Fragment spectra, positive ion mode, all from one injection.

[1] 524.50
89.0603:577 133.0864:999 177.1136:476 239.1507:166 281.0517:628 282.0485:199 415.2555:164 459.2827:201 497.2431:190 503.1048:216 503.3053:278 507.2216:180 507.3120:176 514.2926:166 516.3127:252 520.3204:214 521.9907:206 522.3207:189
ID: Reads as siloxane background ion. A better scan would help confirm this. Estimated probability 0.93. Observed at 581 s.

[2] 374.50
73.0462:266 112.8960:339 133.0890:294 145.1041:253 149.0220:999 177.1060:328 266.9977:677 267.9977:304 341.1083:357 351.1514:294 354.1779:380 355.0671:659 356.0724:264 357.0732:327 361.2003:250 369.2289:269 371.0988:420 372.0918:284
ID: Reads as siloxane background ion. A better scan would help confirm this. Estimated probability 0.93. Observed at 581 s.

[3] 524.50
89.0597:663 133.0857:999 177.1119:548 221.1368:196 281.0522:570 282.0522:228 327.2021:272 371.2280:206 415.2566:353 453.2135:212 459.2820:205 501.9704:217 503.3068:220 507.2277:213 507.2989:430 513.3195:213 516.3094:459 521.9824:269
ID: Reads as siloxane background ion. A better scan would help confirm this. Estimated probability 0.93. Observed at 581 s.

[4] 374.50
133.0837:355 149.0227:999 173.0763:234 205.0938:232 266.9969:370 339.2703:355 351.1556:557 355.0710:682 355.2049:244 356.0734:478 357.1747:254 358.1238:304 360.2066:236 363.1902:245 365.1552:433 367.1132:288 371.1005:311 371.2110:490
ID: Reads as siloxane background ion. A better scan would help confirm this. Estimated probability 0.93. Observed at 582 s.

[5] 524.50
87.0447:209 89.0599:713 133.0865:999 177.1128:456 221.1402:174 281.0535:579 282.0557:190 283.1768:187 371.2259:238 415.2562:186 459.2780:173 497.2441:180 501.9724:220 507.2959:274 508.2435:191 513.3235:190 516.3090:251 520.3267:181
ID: Reads as siloxane background ion. A better scan would help confirm this. Estimated probability 0.93. Observed at 582 s.

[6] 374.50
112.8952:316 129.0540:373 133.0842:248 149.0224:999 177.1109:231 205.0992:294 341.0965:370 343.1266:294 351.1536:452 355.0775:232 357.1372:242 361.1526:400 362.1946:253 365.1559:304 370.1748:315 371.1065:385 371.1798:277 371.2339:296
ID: Reads as siloxane background ion. A better scan would help confirm this. Estimated probability 0.93. Observed at 583 s.

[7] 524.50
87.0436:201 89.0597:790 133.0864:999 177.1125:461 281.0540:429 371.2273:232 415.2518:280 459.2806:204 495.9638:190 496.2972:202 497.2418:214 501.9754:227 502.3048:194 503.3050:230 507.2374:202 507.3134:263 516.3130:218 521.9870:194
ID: Reads as siloxane background ion. A better scan would help confirm this. Estimated probability 0.93. Observed at 583 s.

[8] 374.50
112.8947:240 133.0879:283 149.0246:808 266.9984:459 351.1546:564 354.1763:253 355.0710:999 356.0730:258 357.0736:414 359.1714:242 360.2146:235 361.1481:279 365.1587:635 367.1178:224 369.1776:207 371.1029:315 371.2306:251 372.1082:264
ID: Reads as siloxane background ion. A better scan would help confirm this. Estimated probability 0.93. Observed at 583 s.

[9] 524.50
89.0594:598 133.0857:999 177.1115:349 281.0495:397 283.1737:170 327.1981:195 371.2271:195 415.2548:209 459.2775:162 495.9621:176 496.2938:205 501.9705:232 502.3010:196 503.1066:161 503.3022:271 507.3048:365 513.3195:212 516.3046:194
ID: Reads as siloxane background ion. A better scan would help confirm this. Estimated probability 0.93. Observed at 583 s.

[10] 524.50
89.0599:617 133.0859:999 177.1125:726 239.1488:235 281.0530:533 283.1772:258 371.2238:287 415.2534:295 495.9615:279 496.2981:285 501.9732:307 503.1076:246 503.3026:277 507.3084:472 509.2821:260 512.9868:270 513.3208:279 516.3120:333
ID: Reads as siloxane background ion. A better scan would help confirm this. Estimated probability 0.93. Observed at 584 s.

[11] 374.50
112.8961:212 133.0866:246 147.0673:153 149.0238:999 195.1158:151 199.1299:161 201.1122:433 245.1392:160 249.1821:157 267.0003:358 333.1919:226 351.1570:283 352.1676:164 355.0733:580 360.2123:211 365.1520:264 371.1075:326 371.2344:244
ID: Reads as siloxane background ion. A better scan would help confirm this. Estimated probability 0.93. Observed at 585 s.

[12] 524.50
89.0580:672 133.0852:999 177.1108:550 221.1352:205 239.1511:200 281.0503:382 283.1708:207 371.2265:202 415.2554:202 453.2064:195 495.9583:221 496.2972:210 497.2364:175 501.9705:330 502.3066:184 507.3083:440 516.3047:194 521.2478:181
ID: Reads as siloxane background ion. A better scan would help confirm this. Estimated probability 0.93. Observed at 585 s.

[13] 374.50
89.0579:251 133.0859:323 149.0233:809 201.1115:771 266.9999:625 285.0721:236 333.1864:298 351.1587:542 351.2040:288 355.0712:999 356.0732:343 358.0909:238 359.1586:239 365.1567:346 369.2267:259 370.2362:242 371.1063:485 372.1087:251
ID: Reads as siloxane background ion. A better scan would help confirm this. Estimated probability 0.93. Observed at 585 s.

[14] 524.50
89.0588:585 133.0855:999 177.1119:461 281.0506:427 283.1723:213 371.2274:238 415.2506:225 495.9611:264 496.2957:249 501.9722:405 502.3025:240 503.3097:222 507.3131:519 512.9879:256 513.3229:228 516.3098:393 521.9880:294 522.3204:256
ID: Reads as siloxane background ion. A better scan would help confirm this. Estimated probability 0.93. Observed at 585 s.

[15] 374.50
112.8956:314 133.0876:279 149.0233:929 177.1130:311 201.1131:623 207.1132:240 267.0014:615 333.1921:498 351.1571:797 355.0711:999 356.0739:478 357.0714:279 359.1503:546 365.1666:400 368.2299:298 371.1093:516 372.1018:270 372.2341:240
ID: Reads as siloxane background ion. A better scan would help confirm this. Estimated probability 0.93. Observed at 586 s.

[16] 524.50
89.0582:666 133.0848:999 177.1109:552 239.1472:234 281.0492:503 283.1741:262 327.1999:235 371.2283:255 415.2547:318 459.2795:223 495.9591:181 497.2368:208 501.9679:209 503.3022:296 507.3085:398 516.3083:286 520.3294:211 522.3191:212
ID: Reads as siloxane background ion. A better scan would help confirm this. Estimated probability 0.93. Observed at 586 s.

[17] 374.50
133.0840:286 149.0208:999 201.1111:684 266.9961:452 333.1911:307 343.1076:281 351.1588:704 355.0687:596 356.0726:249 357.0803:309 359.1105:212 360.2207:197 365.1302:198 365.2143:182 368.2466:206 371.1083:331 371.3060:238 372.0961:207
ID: Reads as siloxane background ion. A better scan would help confirm this. Estimated probability 0.93. Observed at 587 s.

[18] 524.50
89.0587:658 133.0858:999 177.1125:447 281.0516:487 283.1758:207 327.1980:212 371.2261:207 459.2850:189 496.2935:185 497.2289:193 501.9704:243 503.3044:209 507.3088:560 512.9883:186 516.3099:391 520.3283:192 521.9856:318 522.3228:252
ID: Reads as siloxane background ion. A better scan would help confirm this. Estimated probability 0.93. Observed at 587 s.

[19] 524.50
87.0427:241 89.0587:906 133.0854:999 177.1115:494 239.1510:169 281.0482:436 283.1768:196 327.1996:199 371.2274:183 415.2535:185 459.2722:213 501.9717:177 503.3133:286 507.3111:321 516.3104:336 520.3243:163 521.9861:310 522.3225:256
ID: Reads as siloxane background ion. A better scan would help confirm this. Estimated probability 0.93. Observed at 588 s.

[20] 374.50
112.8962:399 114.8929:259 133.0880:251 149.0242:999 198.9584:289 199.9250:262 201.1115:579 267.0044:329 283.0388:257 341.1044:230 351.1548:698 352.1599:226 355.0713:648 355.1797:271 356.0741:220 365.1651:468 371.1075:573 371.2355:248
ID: Reads as siloxane background ion. A better scan would help confirm this. Estimated probability 0.93. Observed at 588 s.

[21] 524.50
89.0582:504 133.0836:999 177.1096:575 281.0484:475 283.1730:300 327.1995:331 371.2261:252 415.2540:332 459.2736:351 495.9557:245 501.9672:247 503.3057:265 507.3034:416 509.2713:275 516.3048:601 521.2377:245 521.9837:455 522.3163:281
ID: Reads as siloxane background ion. A better scan would help confirm this. Estimated probability 0.93. Observed at 588 s.

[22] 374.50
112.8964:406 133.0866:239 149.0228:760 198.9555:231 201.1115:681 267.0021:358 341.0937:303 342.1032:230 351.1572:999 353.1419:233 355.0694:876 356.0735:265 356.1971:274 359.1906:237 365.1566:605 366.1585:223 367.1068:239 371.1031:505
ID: Reads as siloxane background ion. A better scan would help confirm this. Estimated probability 0.93. Observed at 589 s.

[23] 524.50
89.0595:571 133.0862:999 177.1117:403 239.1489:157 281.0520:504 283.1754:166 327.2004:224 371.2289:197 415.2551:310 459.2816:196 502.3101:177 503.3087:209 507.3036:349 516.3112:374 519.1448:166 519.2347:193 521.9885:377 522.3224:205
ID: Reads as siloxane background ion. A better scan would help confirm this. Estimated probability 0.93. Observed at 589 s.

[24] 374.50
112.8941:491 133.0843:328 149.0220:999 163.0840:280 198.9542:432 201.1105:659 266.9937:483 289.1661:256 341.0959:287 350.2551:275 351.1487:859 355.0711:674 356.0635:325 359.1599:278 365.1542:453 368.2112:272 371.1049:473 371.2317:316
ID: Reads as siloxane background ion. A better scan would help confirm this. Estimated probability 0.93. Observed at 590 s.

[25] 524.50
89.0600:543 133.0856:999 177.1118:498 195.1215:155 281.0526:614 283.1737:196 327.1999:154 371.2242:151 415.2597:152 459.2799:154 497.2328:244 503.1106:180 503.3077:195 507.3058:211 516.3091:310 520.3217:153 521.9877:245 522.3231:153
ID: Reads as siloxane background ion. A better scan would help confirm this. Estimated probability 0.93. Observed at 590 s.

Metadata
Organism: Homo sapiens
Acquired on: TripleTOF 5600+
This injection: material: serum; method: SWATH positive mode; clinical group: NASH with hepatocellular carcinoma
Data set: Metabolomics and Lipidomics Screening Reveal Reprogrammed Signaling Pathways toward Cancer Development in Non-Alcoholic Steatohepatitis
